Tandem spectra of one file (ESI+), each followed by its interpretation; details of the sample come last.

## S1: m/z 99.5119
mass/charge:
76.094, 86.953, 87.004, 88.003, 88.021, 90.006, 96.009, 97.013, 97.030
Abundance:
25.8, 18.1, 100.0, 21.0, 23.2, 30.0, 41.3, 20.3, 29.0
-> No annotation. It comes off at 46 s.

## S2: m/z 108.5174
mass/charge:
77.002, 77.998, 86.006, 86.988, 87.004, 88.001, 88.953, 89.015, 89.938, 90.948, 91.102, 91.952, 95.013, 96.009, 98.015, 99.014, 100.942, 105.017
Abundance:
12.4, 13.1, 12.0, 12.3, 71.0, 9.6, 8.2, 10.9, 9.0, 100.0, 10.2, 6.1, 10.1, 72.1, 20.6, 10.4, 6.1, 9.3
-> Not annotated. It comes off at 46 s.

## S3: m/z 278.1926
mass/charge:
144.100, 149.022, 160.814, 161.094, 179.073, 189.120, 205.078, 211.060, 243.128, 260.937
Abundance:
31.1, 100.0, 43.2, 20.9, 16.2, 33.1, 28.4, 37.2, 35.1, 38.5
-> Tentative composition C20H24N+. A better scan would help confirm this. Much of the strong signal is not assigned to this ion. It comes off at 68 s.

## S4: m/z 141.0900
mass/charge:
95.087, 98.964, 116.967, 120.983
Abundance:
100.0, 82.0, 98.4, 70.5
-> Tentative composition C8H13O2+. A better scan would help confirm this. It comes off at 69 s.

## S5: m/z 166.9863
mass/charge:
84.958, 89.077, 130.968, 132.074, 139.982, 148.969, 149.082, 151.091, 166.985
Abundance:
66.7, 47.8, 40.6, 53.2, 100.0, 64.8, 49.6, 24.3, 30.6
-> Reads as inorganic or metal-containing ion. A better scan would help confirm this. Confidence 0.72. It comes off at 85 s.

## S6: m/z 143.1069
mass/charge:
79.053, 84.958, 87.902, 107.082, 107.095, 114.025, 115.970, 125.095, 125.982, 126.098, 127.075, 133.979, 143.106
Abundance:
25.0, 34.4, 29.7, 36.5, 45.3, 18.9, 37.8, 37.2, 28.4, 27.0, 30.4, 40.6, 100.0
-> Likely formula C8H14O2 ([M+H]+, ion C8H15O2+). Much of the strong signal is not assigned to this ion. It comes off at 88 s.

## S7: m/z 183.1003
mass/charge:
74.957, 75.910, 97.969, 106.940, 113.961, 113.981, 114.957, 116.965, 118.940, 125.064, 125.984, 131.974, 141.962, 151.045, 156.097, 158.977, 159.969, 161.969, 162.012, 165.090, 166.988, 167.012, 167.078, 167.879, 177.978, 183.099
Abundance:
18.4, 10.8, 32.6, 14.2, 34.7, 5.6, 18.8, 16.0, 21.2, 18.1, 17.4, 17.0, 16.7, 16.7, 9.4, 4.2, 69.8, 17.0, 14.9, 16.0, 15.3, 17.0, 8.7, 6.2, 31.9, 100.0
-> Reads as inorganic or metal-containing ion. A better scan would help confirm this. Confidence 0.78. It comes off at 89 s.

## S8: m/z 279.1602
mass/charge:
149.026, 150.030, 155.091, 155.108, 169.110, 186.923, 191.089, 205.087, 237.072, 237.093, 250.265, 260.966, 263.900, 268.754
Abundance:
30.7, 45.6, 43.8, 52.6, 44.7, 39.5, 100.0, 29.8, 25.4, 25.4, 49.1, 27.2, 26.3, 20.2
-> Tentative composition C16H23O4+. A better scan would help confirm this. Much of the strong signal is not assigned to this ion. It comes off at 106 s.

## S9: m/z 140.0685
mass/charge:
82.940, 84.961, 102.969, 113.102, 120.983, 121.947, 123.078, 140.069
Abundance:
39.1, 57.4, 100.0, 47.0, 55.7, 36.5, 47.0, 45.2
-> Tentative composition C5H11NNaO2+. This ion alone may not settle the call. Much of the strong signal is not assigned to this ion. It comes off at 112 s.

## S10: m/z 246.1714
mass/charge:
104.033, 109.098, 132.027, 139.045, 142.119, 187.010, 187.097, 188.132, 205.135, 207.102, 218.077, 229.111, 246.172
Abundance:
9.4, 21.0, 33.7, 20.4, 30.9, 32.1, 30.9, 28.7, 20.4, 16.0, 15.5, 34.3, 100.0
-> Tentative composition C12H24NO4+. A better scan would help confirm this. It comes off at 130 s.

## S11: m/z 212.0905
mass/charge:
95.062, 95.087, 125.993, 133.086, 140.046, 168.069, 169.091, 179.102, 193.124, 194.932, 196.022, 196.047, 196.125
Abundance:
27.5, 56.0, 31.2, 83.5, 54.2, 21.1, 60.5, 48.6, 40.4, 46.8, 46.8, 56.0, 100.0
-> The ion is C8H15NNaO4+. This ion alone may not settle the call. Much of the strong signal is not assigned to this ion. It comes off at 131 s.

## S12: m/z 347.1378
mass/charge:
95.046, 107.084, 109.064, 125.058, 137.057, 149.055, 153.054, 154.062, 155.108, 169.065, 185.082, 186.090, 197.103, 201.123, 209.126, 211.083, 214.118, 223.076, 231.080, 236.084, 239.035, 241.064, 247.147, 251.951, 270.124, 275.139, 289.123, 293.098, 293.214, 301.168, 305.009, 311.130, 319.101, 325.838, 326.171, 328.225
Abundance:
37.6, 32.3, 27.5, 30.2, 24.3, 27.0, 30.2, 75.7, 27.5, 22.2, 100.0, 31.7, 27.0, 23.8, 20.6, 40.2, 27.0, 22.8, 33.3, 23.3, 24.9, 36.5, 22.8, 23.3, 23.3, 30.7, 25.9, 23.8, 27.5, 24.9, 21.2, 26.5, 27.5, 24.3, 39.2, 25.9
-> Mass differences fit C6H10O5 to 185.082. Small ions: 155.108 C9H15O2+. It comes off at 141 s.

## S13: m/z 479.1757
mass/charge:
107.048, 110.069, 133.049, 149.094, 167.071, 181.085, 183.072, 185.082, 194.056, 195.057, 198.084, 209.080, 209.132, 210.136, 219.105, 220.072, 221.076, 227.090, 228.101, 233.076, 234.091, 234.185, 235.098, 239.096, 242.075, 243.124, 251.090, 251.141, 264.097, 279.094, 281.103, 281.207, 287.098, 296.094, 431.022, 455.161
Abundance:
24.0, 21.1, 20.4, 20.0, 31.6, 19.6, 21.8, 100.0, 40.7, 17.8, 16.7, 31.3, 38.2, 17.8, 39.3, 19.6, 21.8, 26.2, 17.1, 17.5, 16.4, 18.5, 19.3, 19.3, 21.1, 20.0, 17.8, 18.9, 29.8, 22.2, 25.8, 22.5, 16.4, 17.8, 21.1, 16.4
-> Tentatively Kelampayoside A, COc1cc(OC2OC(COC3OCC(O)(CO)C3O)C(O)C(O)C2O)cc(OC)c1OC or a related isomer (C20H30O13, [M+H]+). Confidence 0.57. It comes off at 142 s.
Possible structures for C20H30O13 [M+H]+ (probability): 0.13 Kelampayoside A, COc1cc(OC2OC(COC3OCC(O)(CO)C3O)C(O)C(O)C2O)cc(OC)c1OC; 0.87 none of these
Fragment ions: 107.048: C7H7O+; 133.049: C5H9O4+; 167.071: C9H11O3+; 181.085: C10H13O3+; 185.082: C9H13O4+; 209.080: C11H13O4+; 209.132: C16H17+; 227.090: C11H15O5+; 235.098: C13H15O4+; 243.124: C12H19O5+; 251.090: C13H15O5+; 251.141: C18H19O+; 281.103: C14H17O6+; 287.098: C9H19O10+

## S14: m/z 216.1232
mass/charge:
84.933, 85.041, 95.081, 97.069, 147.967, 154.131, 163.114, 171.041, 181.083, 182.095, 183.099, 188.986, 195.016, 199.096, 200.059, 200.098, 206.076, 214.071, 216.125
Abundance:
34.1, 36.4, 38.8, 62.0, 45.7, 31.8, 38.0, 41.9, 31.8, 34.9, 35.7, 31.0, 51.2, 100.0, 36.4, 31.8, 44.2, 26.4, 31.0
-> Tentative composition C10H18NO4+. Much of the strong signal is not assigned to this ion. It comes off at 144 s.

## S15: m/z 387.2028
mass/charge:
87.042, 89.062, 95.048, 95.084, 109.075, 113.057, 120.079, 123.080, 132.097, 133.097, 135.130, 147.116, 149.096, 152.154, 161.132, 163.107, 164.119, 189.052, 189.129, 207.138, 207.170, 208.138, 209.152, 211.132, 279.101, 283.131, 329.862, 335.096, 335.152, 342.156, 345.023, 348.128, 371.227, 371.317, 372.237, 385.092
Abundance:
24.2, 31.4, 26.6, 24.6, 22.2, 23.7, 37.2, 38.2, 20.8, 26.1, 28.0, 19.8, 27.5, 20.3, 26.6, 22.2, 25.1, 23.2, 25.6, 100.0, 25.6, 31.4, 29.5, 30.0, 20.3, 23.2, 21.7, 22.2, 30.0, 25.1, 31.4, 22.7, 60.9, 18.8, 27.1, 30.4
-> Mass differences fit C6H12O6 to 207.138. Small ions: 163.107 C6H15N2O3+, 161.132 C12H17+. It comes off at 150 s.

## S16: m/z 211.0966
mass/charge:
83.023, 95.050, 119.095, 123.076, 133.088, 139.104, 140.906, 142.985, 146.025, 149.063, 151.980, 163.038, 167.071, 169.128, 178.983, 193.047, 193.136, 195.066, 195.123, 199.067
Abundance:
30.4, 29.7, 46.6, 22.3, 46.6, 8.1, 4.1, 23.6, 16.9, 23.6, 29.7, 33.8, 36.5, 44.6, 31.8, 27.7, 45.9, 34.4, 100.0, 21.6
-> Tentative composition C11H15O4+. This spectrum alone may not be enough to confirm it. Much of the strong signal is not assigned to this ion. It comes off at 152 s.

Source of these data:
Species: Homo sapiens
Mass spectrometer: maXis
Time: week 1.5
Treatment: no beauty products
Clinical group: healthy
Method: C18 positive ESI, maXis Q-TOF
Material: skin swab, Foot
Dataset: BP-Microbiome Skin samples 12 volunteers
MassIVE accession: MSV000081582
